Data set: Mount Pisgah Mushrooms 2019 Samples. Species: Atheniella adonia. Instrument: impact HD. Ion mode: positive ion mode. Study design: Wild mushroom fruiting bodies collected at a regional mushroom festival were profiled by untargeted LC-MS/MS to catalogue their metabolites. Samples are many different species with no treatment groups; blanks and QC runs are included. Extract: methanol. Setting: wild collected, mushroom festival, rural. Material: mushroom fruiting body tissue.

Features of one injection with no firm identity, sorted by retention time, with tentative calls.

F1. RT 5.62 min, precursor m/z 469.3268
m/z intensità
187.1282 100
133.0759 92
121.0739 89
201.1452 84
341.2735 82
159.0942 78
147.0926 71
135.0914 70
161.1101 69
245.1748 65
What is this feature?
Low-mass fragments fit 135.0914 C8H11N2+, 133.0759 C8H9N2+.

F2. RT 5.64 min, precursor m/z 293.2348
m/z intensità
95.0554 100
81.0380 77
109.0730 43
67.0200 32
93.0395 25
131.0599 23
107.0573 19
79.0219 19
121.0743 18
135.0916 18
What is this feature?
Low-mass fragments fit 135.0916 C8H11N2+.

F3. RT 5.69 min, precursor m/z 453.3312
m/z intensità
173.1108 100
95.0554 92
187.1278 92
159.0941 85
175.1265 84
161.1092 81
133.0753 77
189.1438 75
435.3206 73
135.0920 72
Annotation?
Losses from the precursor: H2O to 435.3206. Low-mass fragments fit 135.0920 C8H11N2+, 133.0753 C8H9N2+.
